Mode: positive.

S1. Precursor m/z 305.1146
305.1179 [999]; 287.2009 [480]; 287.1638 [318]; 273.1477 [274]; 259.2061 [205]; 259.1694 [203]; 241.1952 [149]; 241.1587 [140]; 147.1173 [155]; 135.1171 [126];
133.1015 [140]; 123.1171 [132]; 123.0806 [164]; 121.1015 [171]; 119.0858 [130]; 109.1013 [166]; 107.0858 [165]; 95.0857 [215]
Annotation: Tentative composition C18H18NaO3+. This ion alone may not settle the call. RT = 1087 s

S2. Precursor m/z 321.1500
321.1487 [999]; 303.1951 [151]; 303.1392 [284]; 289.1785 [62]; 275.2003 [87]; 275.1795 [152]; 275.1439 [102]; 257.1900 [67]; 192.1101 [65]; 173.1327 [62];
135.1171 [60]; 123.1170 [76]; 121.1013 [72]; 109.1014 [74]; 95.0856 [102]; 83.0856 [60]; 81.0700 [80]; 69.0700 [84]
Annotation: Neutral losses: H2O to 303.1392, CH2O2 to 275.1439. Small ions: 173.1327 C13H17+, 135.1171 C10H15+, 123.1170 C9H15+, 121.1013 C9H13+, 109.1014 C8H13+, 95.0856 C7H11+, 83.0856 C6H11+, 81.0700 C6H9+, 69.0700 C5H9+. Formula: undetermined. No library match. RT = 1095 s

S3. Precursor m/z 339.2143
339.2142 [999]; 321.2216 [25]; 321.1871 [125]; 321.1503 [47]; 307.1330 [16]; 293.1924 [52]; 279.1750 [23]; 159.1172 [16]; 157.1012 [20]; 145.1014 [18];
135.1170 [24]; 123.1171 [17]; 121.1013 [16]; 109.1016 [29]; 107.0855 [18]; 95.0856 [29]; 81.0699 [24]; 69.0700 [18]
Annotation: Small ions: 159.1172 C12H15+, 157.1012 C12H13+, 145.1014 C11H13+, 135.1170 C10H15+, 123.1171 C9H15+, 121.1013 C9H13+, 109.1016 C8H13+, 107.0855 C8H11+, 95.0856 C7H11+, 81.0699 C6H9+, 69.0700 C5H9+. Formula: undetermined. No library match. RT = 1088 s

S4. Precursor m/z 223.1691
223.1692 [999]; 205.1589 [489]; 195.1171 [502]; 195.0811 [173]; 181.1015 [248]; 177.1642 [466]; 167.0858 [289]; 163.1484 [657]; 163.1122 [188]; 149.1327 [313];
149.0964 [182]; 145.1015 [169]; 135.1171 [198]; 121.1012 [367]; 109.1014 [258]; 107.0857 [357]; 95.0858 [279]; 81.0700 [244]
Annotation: C14H23O2+; most likely C14H22O2 as [M+H]+. No structure assigned. RT = 1090 s.
Peaks: 81.0700 = C6H9+; 95.0858 = C7H11+; 107.0857 = C8H11+; 109.1014 = C8H13+; 121.1012 = C9H13+; 135.1171 = C10H15+ loss of C4H8O2; 145.1015 = C11H13+ loss of C3H10O2; 149.0964 = C10H13O+ loss of C4H10O; 149.1327 = C11H17+ loss of C3H6O2; 163.1122 = C11H15O+ loss of C3H8O; 163.1484 = C12H19+ loss of C2H4O2; 177.1642 = C13H21+ loss of CH2O2; 205.1589 = C14H21O+ loss of H2O; 223.1692 = C14H23O2+ precursor

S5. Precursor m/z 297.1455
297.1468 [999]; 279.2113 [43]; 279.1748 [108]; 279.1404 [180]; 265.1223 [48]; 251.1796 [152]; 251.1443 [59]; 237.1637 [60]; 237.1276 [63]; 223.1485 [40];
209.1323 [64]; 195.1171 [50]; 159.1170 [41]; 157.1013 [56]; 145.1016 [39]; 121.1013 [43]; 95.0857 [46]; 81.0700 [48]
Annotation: Tentative composition C17H22NaO3+. May be an in-source fragment. RT = 1095 s

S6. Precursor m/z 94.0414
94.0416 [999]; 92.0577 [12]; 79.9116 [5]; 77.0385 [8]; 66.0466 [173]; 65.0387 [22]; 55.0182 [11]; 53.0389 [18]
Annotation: Neutral losses: CO to 66.0466. Small ions: 65.0387 C5H5+, 55.0182 C3H3O+, 53.0389 C4H5+. Formula: undetermined. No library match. RT = 1090 s

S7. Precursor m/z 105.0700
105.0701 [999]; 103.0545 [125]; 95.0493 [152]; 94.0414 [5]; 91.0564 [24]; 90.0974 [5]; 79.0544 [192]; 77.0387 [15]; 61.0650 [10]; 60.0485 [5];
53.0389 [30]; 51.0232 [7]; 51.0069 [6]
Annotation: The ion is C8H9+. RT = 1088 s

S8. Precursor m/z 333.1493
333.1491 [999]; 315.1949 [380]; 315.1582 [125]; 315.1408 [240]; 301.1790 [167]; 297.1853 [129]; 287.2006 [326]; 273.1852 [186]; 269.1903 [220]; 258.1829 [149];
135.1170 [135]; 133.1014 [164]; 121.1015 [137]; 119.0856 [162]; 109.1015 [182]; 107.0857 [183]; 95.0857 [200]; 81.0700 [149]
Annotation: Small ions: 135.1170 C10H15+, 133.1014 C10H13+, 121.1015 C9H13+, 119.0856 C9H11+, 109.1015 C8H13+, 107.0857 C8H11+, 95.0857 C7H11+, 81.0700 C6H9+. Formula: undetermined. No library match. RT = 1098 s

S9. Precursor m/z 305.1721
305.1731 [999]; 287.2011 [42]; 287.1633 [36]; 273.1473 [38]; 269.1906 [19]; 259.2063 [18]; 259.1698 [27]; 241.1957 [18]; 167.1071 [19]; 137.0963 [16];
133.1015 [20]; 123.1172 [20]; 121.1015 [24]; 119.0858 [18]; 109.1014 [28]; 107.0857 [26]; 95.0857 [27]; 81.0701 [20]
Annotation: Tentative composition C16H26NaO4+. RT = 1087 s.
Peaks: 81.0701 = C6H9+; 95.0857 = C7H11+; 107.0857 = C8H11+; 109.1014 = C8H13+; 119.0858 = C9H11+; 121.1015 = C9H13+; 123.1172 = C9H15+; 133.1015 = C10H13+; 137.0963 = C9H13O+; 167.1071 = C10H15O2+; 273.1473 = C15H22NaO3+ loss of CH4O; 287.1633 = C16H24NaO3+ loss of H2O; 305.1731 = C16H26NaO4+ precursor

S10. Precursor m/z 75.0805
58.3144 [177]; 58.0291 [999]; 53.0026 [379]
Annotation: C4H11O+; most likely C4H10O as [M+H]+. No structure assigned. RT = 1088 s

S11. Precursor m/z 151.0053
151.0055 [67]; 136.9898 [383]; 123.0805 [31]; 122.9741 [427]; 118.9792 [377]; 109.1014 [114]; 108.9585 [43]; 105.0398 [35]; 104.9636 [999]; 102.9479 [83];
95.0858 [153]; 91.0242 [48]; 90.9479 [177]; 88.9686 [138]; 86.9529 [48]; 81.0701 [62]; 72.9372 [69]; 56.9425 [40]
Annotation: Likely inorganic or metal-containing ion. RT = 1089 s

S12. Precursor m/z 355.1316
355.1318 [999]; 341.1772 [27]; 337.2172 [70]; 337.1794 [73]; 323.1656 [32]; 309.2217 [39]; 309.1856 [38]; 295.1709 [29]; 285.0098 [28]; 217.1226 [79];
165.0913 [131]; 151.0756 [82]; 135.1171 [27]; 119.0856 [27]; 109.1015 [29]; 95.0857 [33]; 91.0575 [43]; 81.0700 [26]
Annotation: Small ions: 135.1171 C10H15+, 119.0856 C9H11+, 109.1015 C8H13+, 95.0857 C7H11+, 81.0700 C6H9+. Candidate ion formulas, none certain: C24H19O3+, score 0.38; C16H23N2O5S+, score 0.14. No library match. RT = 1095 s

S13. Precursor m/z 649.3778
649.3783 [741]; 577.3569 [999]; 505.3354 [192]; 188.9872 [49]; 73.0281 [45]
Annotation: C30H58NaO13+; most likely C30H58O13 as [M+Na]+. No structure assigned. Class: Carboxylic acids and derivatives. RT = 1087 s.
Chance of each structure for C30H58O13 [M+Na]+: CCCCCCCCC(=O)OCCOCCOCCOCCOCCOCCOCCOCCOCCOCCC(=O)O (0.12); not listed (0.88)
Peaks: 73.0281 = C3H5O2+; 188.9872 = C2H5O10+; 505.3354 = C24H50NaO9+; 649.3783 = C30H58NaO13+ precursor

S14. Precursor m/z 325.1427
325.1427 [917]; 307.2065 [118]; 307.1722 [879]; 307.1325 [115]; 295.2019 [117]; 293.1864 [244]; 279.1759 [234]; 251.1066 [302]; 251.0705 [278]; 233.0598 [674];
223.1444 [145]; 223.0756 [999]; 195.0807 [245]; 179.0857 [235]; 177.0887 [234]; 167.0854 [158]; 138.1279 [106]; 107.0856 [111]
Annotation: The ion is C20H21O4+. This scan alone may not settle the call. RT = 1098 s

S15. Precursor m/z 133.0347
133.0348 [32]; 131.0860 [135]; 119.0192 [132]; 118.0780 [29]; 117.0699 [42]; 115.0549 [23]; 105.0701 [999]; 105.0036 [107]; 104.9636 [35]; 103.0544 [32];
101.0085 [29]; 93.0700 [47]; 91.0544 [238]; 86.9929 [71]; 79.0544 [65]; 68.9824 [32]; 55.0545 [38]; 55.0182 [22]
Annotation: Reads as magnesium adduct ion (MgC3H9O4+). This scan alone may not settle the call. RT = 1093 s

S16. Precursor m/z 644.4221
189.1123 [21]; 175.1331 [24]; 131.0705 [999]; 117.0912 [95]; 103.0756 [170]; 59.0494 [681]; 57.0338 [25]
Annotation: C30H62NO13+; most likely C30H58O13 as [M+NH4]+. No structure assigned. RT = 1089 s.
Peaks: 59.0494 = C3H7O+; 103.0756 = C5H11O2+; 117.0912 = C6H13O2+; 131.0705 = C6H11O3+

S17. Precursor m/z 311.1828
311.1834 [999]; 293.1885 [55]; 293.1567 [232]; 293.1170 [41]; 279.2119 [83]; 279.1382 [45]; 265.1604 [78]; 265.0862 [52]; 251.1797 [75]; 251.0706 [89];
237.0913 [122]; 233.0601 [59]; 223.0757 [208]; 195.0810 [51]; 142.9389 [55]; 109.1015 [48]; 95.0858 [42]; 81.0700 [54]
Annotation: Small ions: 109.1015 C8H13+, 95.0858 C7H11+, 81.0700 C6H9+. Formula: undetermined. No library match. RT = 1097 s

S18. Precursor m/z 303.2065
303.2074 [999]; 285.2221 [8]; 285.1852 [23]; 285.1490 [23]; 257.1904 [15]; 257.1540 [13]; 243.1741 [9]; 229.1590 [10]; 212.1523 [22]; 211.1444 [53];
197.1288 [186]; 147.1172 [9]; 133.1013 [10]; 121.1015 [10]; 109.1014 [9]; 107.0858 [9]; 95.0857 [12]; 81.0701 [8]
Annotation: Small ions: 133.1013 C10H13+, 121.1015 C9H13+, 109.1014 C8H13+, 95.0857 C7H11+. Candidate ion formulas, none certain: C18H27N2O2+, score 0.30. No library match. RT = 1093 s

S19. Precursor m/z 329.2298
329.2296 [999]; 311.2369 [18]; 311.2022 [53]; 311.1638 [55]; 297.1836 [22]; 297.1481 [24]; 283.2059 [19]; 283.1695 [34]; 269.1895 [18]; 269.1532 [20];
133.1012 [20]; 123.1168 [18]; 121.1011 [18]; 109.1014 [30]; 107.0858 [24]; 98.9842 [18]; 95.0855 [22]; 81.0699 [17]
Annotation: Tentative composition C16H34NaO5+. This ion alone may not settle the call. RT = 1091 s

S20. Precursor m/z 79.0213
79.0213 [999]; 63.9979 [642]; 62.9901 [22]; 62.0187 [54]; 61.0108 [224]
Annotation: Best structure, with high confidence: Dimethyl sulfoxide, C[S+](C)[O-] (C2H6OS, [M+H]+). RT = 1091 s.
Chance of each structure for C2H6OS [M+H]+: Dimethyl sulfoxide, C[S+](C)[O-] (0.90); not listed (0.10)
Peaks: 61.0108 = C2H5S+ loss of H2O; 79.0213 = C2H7OS+ precursor

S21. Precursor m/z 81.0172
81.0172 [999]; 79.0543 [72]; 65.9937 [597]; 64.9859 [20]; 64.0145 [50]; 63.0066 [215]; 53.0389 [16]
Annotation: Neutral losses: H2O to 63.0066. Formula: undetermined. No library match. RT = 1097 s

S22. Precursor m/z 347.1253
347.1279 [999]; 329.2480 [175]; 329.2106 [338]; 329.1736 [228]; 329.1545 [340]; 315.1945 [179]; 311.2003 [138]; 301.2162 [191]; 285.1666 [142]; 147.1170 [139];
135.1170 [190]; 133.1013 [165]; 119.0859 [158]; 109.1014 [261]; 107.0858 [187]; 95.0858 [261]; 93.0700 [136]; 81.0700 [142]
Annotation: Tentative composition C20H20NaO4+. This ion alone may not settle the call. RT = 1096 s.
Peaks: 81.0700 = C6H9+; 93.0700 = C7H9+; 95.0858 = C7H11+; 107.0858 = C8H11+; 109.1014 = C8H13+; 119.0859 = C9H11+; 133.1013 = C10H13+; 135.1170 = C10H15+; 147.1170 = C11H15+; 347.1279 = C20H20NaO4+ precursor

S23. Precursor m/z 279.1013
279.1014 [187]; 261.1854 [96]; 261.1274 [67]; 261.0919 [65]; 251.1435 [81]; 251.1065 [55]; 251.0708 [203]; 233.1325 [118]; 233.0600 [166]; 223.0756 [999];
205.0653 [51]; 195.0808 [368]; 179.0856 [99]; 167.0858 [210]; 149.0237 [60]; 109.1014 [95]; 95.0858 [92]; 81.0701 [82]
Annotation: C18H15O3+; most likely C18H14O3 as [M+H]+. No structure assigned. RT = 1096 s.
Chance of each structure: 2-ethoxy-3-phenylnaphthalene-1,4-dione, CCOC1=C(c2ccccc2)C(=O)c2ccccc2C1=O as [M+H]+ (0.49); 2-ethoxy-6-phenylnaphthalene-1,4-dione, CCOC1=CC(=O)c2cc(-c3ccccc3)ccc2C1=O as [M+H]+ (0.07); ethyl 2-[3-(2-hydroxyphenyl)prop-2-enoyl]benzoate, CCOC(=O)c1ccccc1C(=O)C=Cc1ccccc1O as [M+H-H2O]+ (0.04); CCOC1=C(c2ccccc2)C(=O)C(=O)c2ccccc21 as [M+H]+ (in silico) (0.03); not listed (0.37)
Peaks: 81.0701 = C6H9+; 149.0237 = C8H5O3+; 167.0858 = C13H11+; 179.0856 = C14H11+; 195.0808 = C14H11O+ loss of C4H4O2; 205.0653 = C15H9O+ loss of C3H6O2; 223.0756 = C15H11O2+ loss of C3H4O; 233.0600 = C16H9O2+ loss of C2H6O; 251.0708 = C16H11O3+ loss of C2H4; 251.1065 = C17H15O2+ loss of CO; 261.0919 = C18H13O2+ loss of H2O; 279.1014 = C18H15O3+ precursor

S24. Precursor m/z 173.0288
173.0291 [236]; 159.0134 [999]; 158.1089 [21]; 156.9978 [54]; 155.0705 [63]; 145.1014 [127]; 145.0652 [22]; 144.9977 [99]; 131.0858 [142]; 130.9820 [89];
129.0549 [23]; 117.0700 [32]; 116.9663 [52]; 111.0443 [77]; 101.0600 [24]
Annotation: Small ions: 111.0443 C6H7O2+. Formula: undetermined. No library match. RT = 1092 s

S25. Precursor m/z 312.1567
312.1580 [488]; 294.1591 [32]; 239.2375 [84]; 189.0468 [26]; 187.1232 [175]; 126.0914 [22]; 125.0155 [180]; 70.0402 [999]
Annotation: The ion is C17H23NNaO3+. This ion alone may not settle the call. RT = 1093 s

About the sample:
Instrument: Q Exactive HF
Run details: extract: solid-phase extraction (HLB disk), acetonitrile/water 10:90; setting: river, Luxembourg monitoring; material: river surface water; method: LC-HRMS Q Exactive HF, positive mode
Data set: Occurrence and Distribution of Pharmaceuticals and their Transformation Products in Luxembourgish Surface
